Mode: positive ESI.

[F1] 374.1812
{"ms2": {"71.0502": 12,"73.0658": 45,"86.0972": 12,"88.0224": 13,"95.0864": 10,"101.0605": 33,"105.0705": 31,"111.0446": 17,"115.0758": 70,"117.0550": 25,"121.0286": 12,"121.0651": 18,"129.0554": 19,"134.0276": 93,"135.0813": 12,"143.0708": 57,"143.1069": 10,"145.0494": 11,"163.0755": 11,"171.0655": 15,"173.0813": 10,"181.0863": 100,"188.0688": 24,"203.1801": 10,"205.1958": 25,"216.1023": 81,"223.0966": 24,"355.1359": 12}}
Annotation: Fragments with one fitting formula: 129.0554 C6H9O3+, 117.0550 C5H9O3+, 105.0705 C8H9+, 101.0605 C5H9O2+, 73.0658 C4H9O+. Retention time: 355 s.

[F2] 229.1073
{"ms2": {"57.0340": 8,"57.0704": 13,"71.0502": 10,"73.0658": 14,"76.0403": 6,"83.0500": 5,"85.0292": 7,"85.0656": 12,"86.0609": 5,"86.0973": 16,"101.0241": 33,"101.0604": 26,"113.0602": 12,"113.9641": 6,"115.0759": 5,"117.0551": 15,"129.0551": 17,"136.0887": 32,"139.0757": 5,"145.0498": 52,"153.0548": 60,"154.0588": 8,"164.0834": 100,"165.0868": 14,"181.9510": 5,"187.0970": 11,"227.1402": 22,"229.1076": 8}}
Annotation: Losses from the precursor: C2H2O to 187.0970. Fragments with one fitting formula: 117.0551 C5H9O3+, 101.0604 C5H9O2+, 101.0241 C4H5O3+, 86.0973 C5H12N+, 73.0658 C4H9O+. Possible markers: 86.0973 (leucine or isoleucine immonium). Retention time: 355 s.

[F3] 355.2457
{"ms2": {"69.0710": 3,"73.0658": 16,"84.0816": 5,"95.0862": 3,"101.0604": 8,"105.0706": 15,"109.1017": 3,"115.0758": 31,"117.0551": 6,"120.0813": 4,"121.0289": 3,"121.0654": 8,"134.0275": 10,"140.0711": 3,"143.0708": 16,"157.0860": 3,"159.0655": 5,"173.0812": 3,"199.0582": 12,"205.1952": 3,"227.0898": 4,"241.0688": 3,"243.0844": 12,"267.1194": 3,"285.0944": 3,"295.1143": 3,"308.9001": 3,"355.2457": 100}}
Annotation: Fragments with one fitting formula: 121.0654 C8H9O+, 117.0551 C5H9O3+, 105.0706 C8H9+, 101.0604 C5H9O2+, 73.0658 C4H9O+. Retention time: 356 s.

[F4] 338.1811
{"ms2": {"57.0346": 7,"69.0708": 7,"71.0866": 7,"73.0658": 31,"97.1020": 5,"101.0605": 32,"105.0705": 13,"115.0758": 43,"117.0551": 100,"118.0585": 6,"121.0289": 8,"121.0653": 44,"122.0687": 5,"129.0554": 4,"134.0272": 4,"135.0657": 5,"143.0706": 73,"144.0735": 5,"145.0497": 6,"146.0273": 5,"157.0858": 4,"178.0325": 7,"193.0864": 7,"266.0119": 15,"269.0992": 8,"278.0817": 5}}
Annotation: Candidate ion formulas, none certain: C14H28NO8+ 0.81. Top candidate: [M+NH4]+ of C14H24O8. Fragments with one fitting formula: 117.0551 C5H9O3+, 105.0705 C8H9+, 101.0605 C5H9O2+, 73.0658 C4H9O+, 57.0346 C3H5O+. Retention time: 356 s.

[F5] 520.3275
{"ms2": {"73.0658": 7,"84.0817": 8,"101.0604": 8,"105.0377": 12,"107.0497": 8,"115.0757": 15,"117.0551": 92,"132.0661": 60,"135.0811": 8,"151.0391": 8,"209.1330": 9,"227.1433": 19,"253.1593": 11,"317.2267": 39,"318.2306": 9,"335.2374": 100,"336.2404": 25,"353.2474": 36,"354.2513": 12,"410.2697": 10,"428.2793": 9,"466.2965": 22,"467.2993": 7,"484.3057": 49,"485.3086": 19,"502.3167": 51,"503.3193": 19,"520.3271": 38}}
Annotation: Tentative composition C29H46NO7+. This ion alone may not settle the call. Retention time: 356 s.

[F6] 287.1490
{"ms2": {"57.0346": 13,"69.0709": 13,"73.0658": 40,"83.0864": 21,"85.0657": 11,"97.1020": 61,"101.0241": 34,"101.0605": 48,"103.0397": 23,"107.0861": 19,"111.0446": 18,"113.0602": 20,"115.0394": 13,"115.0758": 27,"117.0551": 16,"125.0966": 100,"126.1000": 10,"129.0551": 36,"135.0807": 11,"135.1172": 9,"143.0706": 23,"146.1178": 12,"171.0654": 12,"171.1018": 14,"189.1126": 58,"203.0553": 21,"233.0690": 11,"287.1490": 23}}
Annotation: Tentative composition C14H23O6+. This scan alone may not settle the call. Retention time: 356 s.

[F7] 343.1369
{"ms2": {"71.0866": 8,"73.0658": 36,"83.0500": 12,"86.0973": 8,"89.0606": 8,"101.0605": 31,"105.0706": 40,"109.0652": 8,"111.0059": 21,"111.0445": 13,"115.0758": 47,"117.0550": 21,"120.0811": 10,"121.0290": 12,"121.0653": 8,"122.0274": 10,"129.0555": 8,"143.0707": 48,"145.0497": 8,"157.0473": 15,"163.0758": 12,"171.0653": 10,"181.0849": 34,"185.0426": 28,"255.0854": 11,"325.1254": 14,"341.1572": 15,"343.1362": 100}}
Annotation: Losses from the precursor: C6H10O5 to 181.0849. Fragments with one fitting formula: 117.0550 C5H9O3+, 105.0706 C8H9+, 101.0605 C5H9O2+, 83.0500 C5H7O+, 73.0658 C4H9O+. Retention time: 357 s.

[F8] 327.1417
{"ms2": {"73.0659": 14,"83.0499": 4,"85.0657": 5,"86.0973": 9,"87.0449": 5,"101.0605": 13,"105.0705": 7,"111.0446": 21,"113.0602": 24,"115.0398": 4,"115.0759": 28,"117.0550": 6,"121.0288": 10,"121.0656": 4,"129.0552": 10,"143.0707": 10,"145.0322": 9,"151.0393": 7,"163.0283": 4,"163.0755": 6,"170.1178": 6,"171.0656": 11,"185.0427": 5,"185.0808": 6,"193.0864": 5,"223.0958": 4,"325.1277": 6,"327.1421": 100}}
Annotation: Fragments with one fitting formula: 115.0759 C6H11O2+, 113.0602 C6H9O2+, 111.0446 C6H7O2+, 101.0605 C5H9O2+, 73.0659 C4H9O+. Retention time: 357 s.

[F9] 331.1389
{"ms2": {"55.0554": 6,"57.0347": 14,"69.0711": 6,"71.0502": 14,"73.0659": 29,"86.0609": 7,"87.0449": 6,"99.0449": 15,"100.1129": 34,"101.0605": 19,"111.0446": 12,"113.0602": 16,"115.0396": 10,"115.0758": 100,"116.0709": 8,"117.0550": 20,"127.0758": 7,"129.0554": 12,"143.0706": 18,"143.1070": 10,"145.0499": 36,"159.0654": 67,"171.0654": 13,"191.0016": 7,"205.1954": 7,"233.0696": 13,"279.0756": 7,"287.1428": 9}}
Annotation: Fragments with one fitting formula: 117.0550 C5H9O3+, 115.0758 C6H11O2+, 101.0605 C5H9O2+, 100.1129 C6H14N+, 73.0659 C4H9O+. Retention time: 357 s.

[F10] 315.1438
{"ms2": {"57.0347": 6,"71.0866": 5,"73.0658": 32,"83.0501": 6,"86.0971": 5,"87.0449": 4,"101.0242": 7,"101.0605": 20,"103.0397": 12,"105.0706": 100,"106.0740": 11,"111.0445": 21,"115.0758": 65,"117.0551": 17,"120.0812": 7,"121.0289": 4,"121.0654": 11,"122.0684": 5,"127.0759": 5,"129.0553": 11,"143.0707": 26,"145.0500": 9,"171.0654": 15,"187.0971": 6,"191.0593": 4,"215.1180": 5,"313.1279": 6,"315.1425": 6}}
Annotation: Tentative composition C15H23O7+. Retention time: 357 s.

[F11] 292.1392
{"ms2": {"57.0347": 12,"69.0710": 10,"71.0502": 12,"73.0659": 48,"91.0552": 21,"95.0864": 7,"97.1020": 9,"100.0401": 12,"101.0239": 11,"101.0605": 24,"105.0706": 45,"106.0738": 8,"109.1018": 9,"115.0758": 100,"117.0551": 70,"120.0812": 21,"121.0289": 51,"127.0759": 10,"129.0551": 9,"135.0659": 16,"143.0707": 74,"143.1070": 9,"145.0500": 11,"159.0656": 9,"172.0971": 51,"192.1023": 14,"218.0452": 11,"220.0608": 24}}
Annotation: Candidate ion formulas, none certain: C12H22NO7+ 0.82. Fragments with one fitting formula: 117.0551 C5H9O3+, 105.0706 C8H9+, 101.0605 C5H9O2+, 91.0552 C7H7+, 73.0659 C4H9O+. Possible markers: 91.0552 (benzyl or tropylium). Retention time: 357 s.

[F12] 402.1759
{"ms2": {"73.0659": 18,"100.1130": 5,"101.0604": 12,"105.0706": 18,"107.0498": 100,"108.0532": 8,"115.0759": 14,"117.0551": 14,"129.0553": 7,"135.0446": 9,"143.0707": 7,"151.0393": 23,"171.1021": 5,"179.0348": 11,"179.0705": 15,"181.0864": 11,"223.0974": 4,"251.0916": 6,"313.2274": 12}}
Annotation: Candidate ion formulas, none certain: C18H28NO9+ 0.72. Fragments with one fitting formula: 117.0551 C5H9O3+, 115.0759 C6H11O2+, 107.0498 C7H7O+, 105.0706 C8H9+, 73.0659 C4H9O+. Retention time: 357 s.

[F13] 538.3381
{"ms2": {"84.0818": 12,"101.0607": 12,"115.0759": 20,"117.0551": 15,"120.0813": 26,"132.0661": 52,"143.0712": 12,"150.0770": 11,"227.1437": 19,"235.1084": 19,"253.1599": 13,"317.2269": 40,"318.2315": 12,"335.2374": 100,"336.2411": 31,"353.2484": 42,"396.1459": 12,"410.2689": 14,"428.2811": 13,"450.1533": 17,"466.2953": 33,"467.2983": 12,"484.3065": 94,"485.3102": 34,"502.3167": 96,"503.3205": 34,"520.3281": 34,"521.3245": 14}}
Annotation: Ion C29H48NO8+, likely [M+H]+ of C29H47NO8; structure open. Likely class: Steroids and steroid derivatives. Retention time: 358 s.

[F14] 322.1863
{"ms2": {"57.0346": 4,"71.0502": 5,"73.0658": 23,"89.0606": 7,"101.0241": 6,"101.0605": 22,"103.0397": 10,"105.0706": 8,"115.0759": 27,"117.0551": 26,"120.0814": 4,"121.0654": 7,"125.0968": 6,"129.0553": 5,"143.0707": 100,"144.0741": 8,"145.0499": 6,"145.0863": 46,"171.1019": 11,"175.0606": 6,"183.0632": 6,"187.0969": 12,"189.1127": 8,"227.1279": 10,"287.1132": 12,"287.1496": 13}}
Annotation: Ion C14H28NO7+, likely [M+NH4]+ of C14H24O7; structure open. Retention time: 358 s.

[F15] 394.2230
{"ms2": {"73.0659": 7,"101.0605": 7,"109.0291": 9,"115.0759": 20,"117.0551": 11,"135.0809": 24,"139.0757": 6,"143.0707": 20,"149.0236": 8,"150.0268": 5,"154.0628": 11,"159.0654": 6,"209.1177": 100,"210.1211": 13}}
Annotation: Likely Bisphenol A bis(2,3-dihydroxypropyl) ether, CC(C)(c1ccc(OCC(O)CO)cc1)c1ccc(OCC(O)CO)cc1 or a close isomer (C21H28O6, [M+NH4]+). Likely class: Benzene and substituted derivatives. Retention time: 359 s.
Ranked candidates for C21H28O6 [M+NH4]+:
  Bisphenol A bis(2,3-dihydroxypropyl) ether, CC(C)(c1ccc(OCC(O)CO)cc1)c1ccc(OCC(O)CO)cc1 18%
  other 82%

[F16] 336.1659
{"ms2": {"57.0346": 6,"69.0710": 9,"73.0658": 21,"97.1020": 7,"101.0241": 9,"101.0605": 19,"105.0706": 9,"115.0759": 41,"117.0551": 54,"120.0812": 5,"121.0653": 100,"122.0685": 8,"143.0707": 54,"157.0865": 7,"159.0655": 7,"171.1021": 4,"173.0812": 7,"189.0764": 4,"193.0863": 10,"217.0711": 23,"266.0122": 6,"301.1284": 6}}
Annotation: Tentative composition C14H26NO8+. This spectrum alone may not be enough to confirm it. Retention time: 359 s.

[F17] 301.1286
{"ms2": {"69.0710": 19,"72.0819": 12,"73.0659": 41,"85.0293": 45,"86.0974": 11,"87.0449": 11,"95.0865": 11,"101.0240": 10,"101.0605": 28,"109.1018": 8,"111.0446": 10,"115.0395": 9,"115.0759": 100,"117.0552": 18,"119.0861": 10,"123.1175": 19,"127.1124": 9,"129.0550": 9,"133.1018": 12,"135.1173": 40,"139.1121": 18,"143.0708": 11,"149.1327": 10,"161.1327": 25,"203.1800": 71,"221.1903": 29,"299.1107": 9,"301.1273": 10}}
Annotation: Fragments with one fitting formula: 135.1173 C10H15+, 115.0759 C6H11O2+, 101.0605 C5H9O2+, 85.0293 C4H5O2+, 73.0659 C4H9O+. Retention time: 360 s.

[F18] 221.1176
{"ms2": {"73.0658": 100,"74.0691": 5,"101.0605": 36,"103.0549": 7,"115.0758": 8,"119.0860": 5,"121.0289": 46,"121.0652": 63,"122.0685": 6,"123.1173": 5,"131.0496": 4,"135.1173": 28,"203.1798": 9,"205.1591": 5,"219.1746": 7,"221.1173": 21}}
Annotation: Candidate ion formulas, none certain: C13H17O3+ 0.65. Losses from the precursor: C3H2O3 to 135.1173. Fragments with one fitting formula: 135.1173 C10H15+, 123.1173 C9H15+, 103.0549 C8H7+, 101.0605 C5H9O2+, 73.0658 C4H9O+. Retention time: 360 s.

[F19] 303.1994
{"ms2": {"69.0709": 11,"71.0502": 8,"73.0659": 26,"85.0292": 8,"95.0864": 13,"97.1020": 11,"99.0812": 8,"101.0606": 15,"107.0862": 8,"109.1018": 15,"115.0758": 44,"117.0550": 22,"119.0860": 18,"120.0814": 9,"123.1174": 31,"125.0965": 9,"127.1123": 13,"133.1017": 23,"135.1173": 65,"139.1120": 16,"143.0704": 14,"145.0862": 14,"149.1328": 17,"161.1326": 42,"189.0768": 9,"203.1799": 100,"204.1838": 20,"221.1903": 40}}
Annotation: Candidate ion formulas, none certain: C16H31O3S+ 0.80. Fragments with one fitting formula: 123.1174 C9H15+, 117.0550 C5H9O3+, 109.1018 C8H13+, 101.0606 C5H9O2+, 73.0659 C4H9O+. Retention time: 360 s.

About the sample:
Organism: Fusarium fujikuroi
Acquired on: Q Exactive
Material: culture extract
Treatment: unconditioned medium control
Medium: high-nitrogen ICI medium (60 mM NH4NO3)
Dataset: Fusarium
Accession: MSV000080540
